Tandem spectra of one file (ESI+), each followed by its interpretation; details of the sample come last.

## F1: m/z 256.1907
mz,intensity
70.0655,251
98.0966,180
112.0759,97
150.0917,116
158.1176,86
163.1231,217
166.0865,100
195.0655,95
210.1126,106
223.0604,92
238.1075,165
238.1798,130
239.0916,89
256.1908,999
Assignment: The ion is C14H26NO3+. This scan alone may not settle the call. Observed at 2.1 min.

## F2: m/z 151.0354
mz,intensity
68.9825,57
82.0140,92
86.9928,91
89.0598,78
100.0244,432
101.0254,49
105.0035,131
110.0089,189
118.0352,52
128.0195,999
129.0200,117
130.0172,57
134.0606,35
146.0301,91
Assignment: Likely magnesium adduct ion: MgC5H7N2O2+. Confidence 0.79. Observed at 2.1 min.

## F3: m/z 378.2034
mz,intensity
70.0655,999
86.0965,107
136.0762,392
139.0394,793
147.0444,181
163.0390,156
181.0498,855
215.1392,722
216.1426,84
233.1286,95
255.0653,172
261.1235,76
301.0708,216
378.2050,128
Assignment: [M+H]+ of C19H27N3O5; a weak lead is Tyr-Pro-Val, CC(C)C(NC(=O)C1CCCN1C(=O)C(N)Cc1ccc(O)cc1)C(=O)O or something close to it. Confidence 0.54. Observed at 2.2 min.
Peak assignments: 70.0655 C4H8N+ | 86.0965 C5H12N+ | 136.0762 C8H10NO+ | 139.0394 C7H7O3+ | 147.0444 C9H7O2+ | 163.0390 C9H7O3+ | 181.0498 C9H9O4+ | 215.1392 C10H19N2O3+ | 233.1286 C13H17N2O2+ | 261.1235 C14H17N2O3+ | 378.2050 C19H28N3O5+ (precursor)
Candidates for C19H27N3O5 [M+H]+, with the chance of each: 0.54 Tyr-Pro-Val, CC(C)C(NC(=O)C1CCCN1C(=O)C(N)Cc1ccc(O)cc1)C(=O)O | 0.46 other

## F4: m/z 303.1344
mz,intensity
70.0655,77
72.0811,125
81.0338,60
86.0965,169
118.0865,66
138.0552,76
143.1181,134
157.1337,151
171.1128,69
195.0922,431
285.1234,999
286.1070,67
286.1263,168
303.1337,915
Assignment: [M+H]+ of C16H18N2O4; best candidate, uncertain: Aspergillspin B, OCC(O)C(O)CC(O)c1nccc2c1[nH]c1ccccc12. Confidence 0.61. Observed at 2.2 min.
Peak assignments: 70.0655 C4H8N+ | 72.0811 C4H10N+ | 81.0338 C5H5O+ | 86.0965 C5H12N+ | 118.0865 C5H12NO2+ | 138.0552 C7H8NO2+ | 171.1128 C8H15N2O2+ | 195.0922 C13H11N2+ | 285.1234 C16H17N2O3+ loss of H2O | 286.1070 C16H16NO4+ loss of NH3 | 303.1337 C16H19N2O4+ (precursor)
Candidates for C16H18N2O4 [M+H]+, with the chance of each: 0.61 Aspergillspin B, OCC(O)C(O)CC(O)c1nccc2c1[nH]c1ccccc12 | 0.39 other

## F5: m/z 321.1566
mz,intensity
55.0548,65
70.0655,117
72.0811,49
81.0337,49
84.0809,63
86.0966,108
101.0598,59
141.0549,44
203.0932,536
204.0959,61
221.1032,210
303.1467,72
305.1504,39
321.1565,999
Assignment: Losses from the precursor: H2O to 303.1467. Formula candidates: C15H21N4O4+ (83% of fragment height). If right, neutral C15H20N4O4, [M+H]+. Assuming C15H21N4O4+: peaks explained: 221.1032 C10H13N4O2+, 203.0932 C10H11N4O+, 141.0549 C7H9O3+, 101.0598 C5H9O2+, 86.0966 C5H12N+, 84.0809 C5H10N+, 81.0337 C5H5O+, 72.0811 C4H10N+, 70.0655 C4H8N+, 55.0548 C4H7+. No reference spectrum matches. Observed at 2.2 min.

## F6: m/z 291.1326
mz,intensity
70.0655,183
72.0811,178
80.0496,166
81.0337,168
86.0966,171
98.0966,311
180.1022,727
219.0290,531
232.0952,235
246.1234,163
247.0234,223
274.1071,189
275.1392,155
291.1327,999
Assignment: Best ion formula, uncertain: C13H20N2NaO4+. This ion alone may not settle the call. Confidence 0.71. Observed at 2.2 min.
Peak assignments: 70.0655 C4H8N+ | 72.0811 C4H10N+ | 80.0496 C5H6N+ | 81.0337 C5H5O+ | 86.0966 C5H12N+ | 98.0966 C6H12N+ | 180.1022 C10H14NO2+ | 232.0952 C11H15NNaO3+ loss of C2H5NO | 291.1327 C13H20N2NaO4+ (precursor)

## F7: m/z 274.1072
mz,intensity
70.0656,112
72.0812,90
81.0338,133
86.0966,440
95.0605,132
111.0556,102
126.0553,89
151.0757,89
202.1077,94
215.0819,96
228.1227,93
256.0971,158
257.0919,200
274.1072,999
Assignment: Best ion formula, uncertain: C15H16NO4+. Observed at 2.2 min.

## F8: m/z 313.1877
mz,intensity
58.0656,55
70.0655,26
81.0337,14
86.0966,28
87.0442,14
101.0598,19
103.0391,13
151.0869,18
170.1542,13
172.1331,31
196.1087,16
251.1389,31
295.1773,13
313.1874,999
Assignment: Losses from the precursor: H2O to 295.1773. Formula candidates: C14H25N4O4+ (96% of fragment height). If right, neutral C14H24N4O4, [M+H]+. Assuming C14H25N4O4+: fragments: 295.1773 C14H23N4O3+, 251.1389 C13H19N2O3+, 196.1087 C9H14N3O2+, 172.1331 C9H18NO2+, 170.1542 C10H20NO+, 151.0869 C8H11N2O+, 103.0391 C4H7O3+, 101.0598 C5H9O2+, 87.0442 C4H7O2+, 86.0966 C5H12N+, 81.0337 C5H5O+, 70.0655 C4H8N+, 58.0656 C3H8N+. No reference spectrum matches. Observed at 2.2 min.
